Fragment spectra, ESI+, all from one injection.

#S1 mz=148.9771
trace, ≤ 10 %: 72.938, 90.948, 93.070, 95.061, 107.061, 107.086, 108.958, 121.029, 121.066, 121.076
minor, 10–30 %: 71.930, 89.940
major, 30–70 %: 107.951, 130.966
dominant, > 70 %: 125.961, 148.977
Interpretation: Reads as iron adduct ion (FeC2H7NO3+). RT = 290 s

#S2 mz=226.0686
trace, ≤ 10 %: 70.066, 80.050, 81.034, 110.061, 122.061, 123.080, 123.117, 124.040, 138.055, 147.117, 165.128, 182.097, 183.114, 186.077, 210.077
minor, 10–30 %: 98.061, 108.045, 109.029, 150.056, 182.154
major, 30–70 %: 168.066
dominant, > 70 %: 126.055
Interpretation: Best ion formula, uncertain: C8H13NNaO5+. This ion alone may not settle the call. RT = 275 s.
Peak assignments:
- 186.077 = C8H12NO4+ (HNaO lost)
- 168.066 = C8H10NO3+ (H3NaO2 lost)
- 150.056 = C8H8NO2+ (H5NaO3 lost)
- 138.055 = C7H8NO2+ (CH5NaO3 lost)
- 126.055 = C6H8NO2+ (C2H5NaO3 lost)
- 124.040 = C6H6NO2+ (C2H7NaO3 lost)
- 123.080 = C8H11O+ (H2NNaO4 lost)
- 122.061 = C7H8NO+ (CH5NaO4 lost)
- 110.061 = C6H8NO+ (C2H5NaO4 lost)
- 109.029 = C6H5O2+ (C2H8NNaO3 lost)
- 108.045 = C6H6NO+ (C2H7NaO4 lost)
- 98.061 = C5H8NO+ (C3H5NaO4 lost)
- 81.034 = C5H5O+ (C3H8NNaO4 lost)
- 80.050 = C5H6N+ (C3H7NaO5 lost)
- 70.066 = C4H8N+ (C4H5NaO5 lost)

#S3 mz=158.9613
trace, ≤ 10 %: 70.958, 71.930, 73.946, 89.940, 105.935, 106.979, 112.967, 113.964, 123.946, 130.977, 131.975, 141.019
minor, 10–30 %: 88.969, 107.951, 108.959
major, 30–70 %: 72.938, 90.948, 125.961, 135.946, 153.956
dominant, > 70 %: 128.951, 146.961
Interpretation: Reads as inorganic or metal-containing ion. RT = 284 s

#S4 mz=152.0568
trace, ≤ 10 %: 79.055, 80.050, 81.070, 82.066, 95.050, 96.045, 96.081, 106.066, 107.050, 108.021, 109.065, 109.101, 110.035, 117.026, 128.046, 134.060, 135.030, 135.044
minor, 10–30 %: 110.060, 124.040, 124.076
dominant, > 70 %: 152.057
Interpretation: Composition C5H6N5O+; not identified further. This scan alone may not settle the call. RT = 290 s

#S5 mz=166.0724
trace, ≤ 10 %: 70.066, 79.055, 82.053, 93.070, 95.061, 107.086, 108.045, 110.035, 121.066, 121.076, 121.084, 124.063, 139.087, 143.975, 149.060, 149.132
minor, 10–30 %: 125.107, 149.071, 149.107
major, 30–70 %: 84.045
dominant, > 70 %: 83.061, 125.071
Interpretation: Best ion formula, uncertain: C6H8N5O+. This spectrum alone may not be enough to confirm it. Much of the strong signal is not assigned to this ion. RT = 287 s

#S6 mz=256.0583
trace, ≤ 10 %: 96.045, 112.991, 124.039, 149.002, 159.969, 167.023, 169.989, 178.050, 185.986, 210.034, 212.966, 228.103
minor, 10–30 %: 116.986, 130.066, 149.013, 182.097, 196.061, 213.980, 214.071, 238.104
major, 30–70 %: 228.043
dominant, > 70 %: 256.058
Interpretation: By mass alone: 130.066 C9H8N+, 124.039 C6H6NO2+. Commonly read as 130.066 (indole methylene), though other structures fit. RT = 291 s

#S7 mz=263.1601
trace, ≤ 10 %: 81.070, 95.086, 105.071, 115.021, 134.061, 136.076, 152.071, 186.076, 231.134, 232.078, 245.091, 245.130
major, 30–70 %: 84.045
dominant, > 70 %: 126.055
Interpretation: Best ion formula, uncertain: C11H23N2O5+. RT = 283 s.
Peak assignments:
- 186.076 = C8H12NO4+ (C3H11NO lost)
- 152.071 = C8H10NO2+ (C3H13NO3 lost)
- 134.061 = C8H8NO+ (C3H15NO4 lost)
- 126.055 = C6H8NO2+ (C5H15NO3 lost)
- 84.045 = C4H6NO+ (C7H17NO4 lost)

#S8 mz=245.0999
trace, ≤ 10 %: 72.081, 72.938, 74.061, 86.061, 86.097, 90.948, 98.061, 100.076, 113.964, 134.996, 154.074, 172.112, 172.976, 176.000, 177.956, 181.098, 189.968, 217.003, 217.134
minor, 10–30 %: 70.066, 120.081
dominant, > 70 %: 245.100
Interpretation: By mass alone: 172.112 C12H14N+, 120.081 C8H10N+, 100.076 C5H10NO+, 98.061 C5H8NO+, 86.097 C5H12N+, 86.061 C4H8NO+. Commonly read as 120.081 (phenylalanine immonium), though other structures fit. RT = 277 s

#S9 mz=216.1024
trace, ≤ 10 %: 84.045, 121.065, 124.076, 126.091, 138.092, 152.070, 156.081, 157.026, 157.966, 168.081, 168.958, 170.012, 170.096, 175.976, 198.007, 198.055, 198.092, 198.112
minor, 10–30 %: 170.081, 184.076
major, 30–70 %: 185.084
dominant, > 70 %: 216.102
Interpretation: Composition C13H14NO2+; not identified further. This scan alone may not settle the call. RT = 277 s.
Peak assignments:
- 216.102 = precursor
- 198.092 = C13H12NO+ (H2O lost)
- 185.084 = C12H11NO+•
- 184.076 = C12H10NO+ (CH4O lost)
- 168.081 = C12H10N+ (CH4O2 lost)
- 156.081 = C11H10N+ (C2H4O2 lost)
- 152.070 = C8H10NO2+ (C5H4 lost)
- 124.076 = C7H10NO+ (C6H4O lost)
- 121.065 = C8H9O+ (C5H5NO lost)
- 84.045 = C4H6NO+ (C9H8O lost)

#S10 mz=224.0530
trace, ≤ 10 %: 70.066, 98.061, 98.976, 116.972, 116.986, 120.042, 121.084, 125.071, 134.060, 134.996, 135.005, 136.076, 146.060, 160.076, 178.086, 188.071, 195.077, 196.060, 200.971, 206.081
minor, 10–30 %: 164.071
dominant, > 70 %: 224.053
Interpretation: Composition C8H11NNaO5+; not identified further. This ion alone may not settle the call. RT = 280 s

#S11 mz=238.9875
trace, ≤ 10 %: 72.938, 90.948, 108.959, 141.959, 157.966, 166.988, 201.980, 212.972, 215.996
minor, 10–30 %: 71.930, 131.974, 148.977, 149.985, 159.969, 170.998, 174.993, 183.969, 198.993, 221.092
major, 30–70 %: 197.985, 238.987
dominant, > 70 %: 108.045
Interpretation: Reads as inorganic or metal-containing ion. RT = 286 s

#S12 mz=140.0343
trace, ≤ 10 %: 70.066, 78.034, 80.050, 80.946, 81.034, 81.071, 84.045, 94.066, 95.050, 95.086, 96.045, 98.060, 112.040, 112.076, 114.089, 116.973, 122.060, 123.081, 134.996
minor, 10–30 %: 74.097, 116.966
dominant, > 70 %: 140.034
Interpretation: C6H6NO3+; most likely C6H5NO3 as [M+H]+. No structure assigned. RT = 273 s

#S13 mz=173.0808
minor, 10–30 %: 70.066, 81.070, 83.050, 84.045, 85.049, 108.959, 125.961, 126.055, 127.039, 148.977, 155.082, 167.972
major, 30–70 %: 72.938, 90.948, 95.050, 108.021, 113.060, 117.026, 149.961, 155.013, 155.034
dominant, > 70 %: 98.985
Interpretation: Losses from the precursor: C2H6O to 127.039, C2H4O2 to 113.060. By mass alone: 127.039 C6H7O3+, 126.055 C6H8NO2+, 113.060 C6H9O2+, 95.050 C6H7O+, 83.050 C5H7O+, 81.070 C6H9+. RT = 287 s

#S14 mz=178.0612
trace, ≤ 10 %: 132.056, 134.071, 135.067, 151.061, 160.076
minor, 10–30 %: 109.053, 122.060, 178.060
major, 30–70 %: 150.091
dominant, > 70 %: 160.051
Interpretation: C8H8N3O2+; most likely C8H7N3O2 as [M+H]+. No structure assigned. RT = 291 s.
Peak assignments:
- 178.060 = precursor
- 160.051 = C8H6N3O+ (H2O lost)
- 132.056 = C7H6N3+ (CH2O2 lost)
- 122.060 = C7H8NO+ (CN2O lost)
- 109.053 = C6H7NO+•

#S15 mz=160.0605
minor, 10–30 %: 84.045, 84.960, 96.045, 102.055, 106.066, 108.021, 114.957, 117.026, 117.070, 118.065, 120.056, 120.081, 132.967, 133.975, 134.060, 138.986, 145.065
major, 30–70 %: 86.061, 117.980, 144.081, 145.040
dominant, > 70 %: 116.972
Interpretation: Composition C6H10NO4+; not identified further. This ion alone may not settle the call. Much of the strong signal is not assigned to this ion. RT = 273 s

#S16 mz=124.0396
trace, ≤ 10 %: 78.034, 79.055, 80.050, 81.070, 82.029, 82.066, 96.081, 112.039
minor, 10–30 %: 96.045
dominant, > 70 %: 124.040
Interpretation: [M+H]+ of C6H5NO2; probably nicotinic acid, O=C(O)c1cccnc1 or a near isomer. Class: Pyridines and derivatives. RT = 291 s.
Peak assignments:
- 124.040 = precursor
- 96.045 = C5H6NO+ (CO lost)
- 82.029 = C4H4NO+ (C2H2O lost)
- 80.050 = C5H6N+ (CO2 lost)
- 78.034 = C5H4N+ (CH2O2 lost)
Possible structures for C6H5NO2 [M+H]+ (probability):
- 0.48 nicotinic acid, O=C(O)c1cccnc1
- 0.07 Isonicotinic acid, O=C(O)c1ccncc1
- 0.03 1,4-dihydrofuro[3,4-b]pyrrol-6-one, O=C1OCc2cc[nH]c21
- 0.42 none of these

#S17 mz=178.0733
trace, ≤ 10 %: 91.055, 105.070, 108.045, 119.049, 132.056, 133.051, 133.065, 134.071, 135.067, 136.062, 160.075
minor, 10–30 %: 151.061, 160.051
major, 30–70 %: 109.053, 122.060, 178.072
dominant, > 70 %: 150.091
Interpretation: Losses from the precursor: HCN to 151.061. By mass alone: 151.061 C6H7N4O+, 132.056 C7H6N3+, 122.060 C7H8NO+. RT = 285 s

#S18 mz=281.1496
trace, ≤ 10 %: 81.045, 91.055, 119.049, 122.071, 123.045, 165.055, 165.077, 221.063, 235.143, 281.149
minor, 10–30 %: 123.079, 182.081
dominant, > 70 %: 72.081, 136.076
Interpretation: [M+H]+ of C14H20N2O4; probably Val-Tyr, CC(C)C(N)C(=O)NC(Cc1ccc(O)cc1)C(=O)O or a near isomer. Class: Carboxylic acids and derivatives. RT = 281 s.
Peak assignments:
- 281.149 = precursor
- 182.081 = C9H12NO3+ (C5H9NO lost)
- 165.055 = C9H9O3+ (C5H12N2O lost)
- 136.076 = C8H10NO+ (C6H11NO3 lost)
- 119.049 = C8H7O+ (C6H14N2O3 lost)
- 91.055 = C7H7+ (C7H14N2O4 lost)
- 72.081 = C4H10N+
Possible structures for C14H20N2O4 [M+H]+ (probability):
- 0.85 Val-Tyr, CC(C)C(N)C(=O)NC(Cc1ccc(O)cc1)C(=O)O
- 0.15 none of these

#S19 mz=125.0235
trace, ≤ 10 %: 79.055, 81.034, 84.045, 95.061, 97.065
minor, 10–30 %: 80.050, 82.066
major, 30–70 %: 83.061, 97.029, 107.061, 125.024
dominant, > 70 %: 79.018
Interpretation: Best ion formula, uncertain: C6H5O3+. RT = 279 s.
Peak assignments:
- 125.024 = precursor
- 97.029 = C5H5O2+ (CO lost)
- 79.018 = C5H3O+ (CH2O2 lost)
Possible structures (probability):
- 0.08 O=C1C=CC(O)=CC1=O as [M+H]+ (in silico)
- 0.06 2,5-Furandicarboxaldehyde, O=Cc1ccc(C=O)o1 as [M+H]+
- 0.05 cis,cis-muconic acid, O=C(O)C=CC=CC(=O)O as [M+H-H2O]+
- 0.03 2-(5-oxofuran-2-ylidene)acetaldehyde, O=CC=C1C=CC(=O)O1 as [M+H]+
- 0.78 none of these

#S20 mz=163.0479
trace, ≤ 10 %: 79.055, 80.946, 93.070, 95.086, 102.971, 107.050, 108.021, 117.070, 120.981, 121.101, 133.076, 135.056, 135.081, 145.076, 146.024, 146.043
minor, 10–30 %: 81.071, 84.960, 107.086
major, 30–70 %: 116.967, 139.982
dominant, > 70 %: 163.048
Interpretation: Unknown. RT = 278 s

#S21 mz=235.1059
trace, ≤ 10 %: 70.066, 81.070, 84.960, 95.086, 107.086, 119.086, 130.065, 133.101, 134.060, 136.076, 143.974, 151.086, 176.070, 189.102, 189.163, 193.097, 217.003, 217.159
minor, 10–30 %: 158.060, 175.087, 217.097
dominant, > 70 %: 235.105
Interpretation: Losses from the precursor: C2H2O to 193.097, CH2O2 to 189.102. By mass alone: 136.076 C8H10NO+, 133.101 C10H13+, 130.065 C9H8N+, 107.086 C8H11+, 95.086 C7H11+, 81.070 C6H9+, 70.066 C4H8N+. Commonly read as 136.076 (tyrosine immonium), 130.065 (indole methylene), 70.066 (proline immonium), though other structures fit. RT = 277 s

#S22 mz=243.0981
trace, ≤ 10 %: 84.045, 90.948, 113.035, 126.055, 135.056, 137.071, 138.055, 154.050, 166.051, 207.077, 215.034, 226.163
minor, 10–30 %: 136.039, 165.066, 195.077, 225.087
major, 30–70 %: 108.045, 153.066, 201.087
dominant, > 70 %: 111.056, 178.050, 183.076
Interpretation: Best ion formula, uncertain: C10H15N2O5+. RT = 290 s.
Peak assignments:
- 225.087 = C10H13N2O4+ (H2O lost)
- 207.077 = C10H11N2O3+ (2 H2O lost)
- 201.087 = C8H13N2O4+ (C2H2O lost)
- 195.077 = C9H11N2O3+ (CH4O2 lost)
- 183.076 = C8H11N2O3+ (C2H4O2 lost)
- 178.050 = C9H8NO3+ (CH7NO2 lost)
- 166.051 = C8H8NO3+ (C2H7NO2 lost)
- 165.066 = C8H9N2O2+ (C2H6O3 lost)
- 154.050 = C7H8NO3+ (C3H7NO2 lost)
- 153.066 = C7H9N2O2+ (C3H6O3 lost)
- 138.055 = C7H8NO2+ (C3H7NO3 lost)
- 137.071 = C7H9N2O+ (C3H6O4 lost)
- 136.039 = C7H6NO2+ (C3H9NO3 lost)
- 135.056 = C7H7N2O+ (C3H8O4 lost)
- 126.055 = C6H8NO2+ (C4H7NO3 lost)
- 113.035 = C4H5N2O2+ (C6H10O3 lost)
- 111.056 = C5H7N2O+ (C5H8O4 lost)
- 108.045 = C6H6NO+ (C4H9NO4 lost)
- 84.045 = C4H6NO+ (C6H9NO4 lost)
Possible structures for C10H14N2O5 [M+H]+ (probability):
- 0.14 Cn1cc(C2CC(O)C(CO)O2)c(O)nc1=O
- 0.06 CC1=CN2C(NC1=O)OC1C(O)C(CO)OC12
- 0.80 none of these

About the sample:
Organism: Streptomyces sp. 11-1-2
MS platform: Q Exactive
Strain: 11-1-2
Genotype: wild type
Medium: yeast extract-malt extract-starch agar
Material: agar culture ethyl acetate extract
Time: 14 days
Data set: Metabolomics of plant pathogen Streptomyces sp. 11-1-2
Keywords: Streptomyces, Phytotoxin, Plant pathogen, metabolomics
Repository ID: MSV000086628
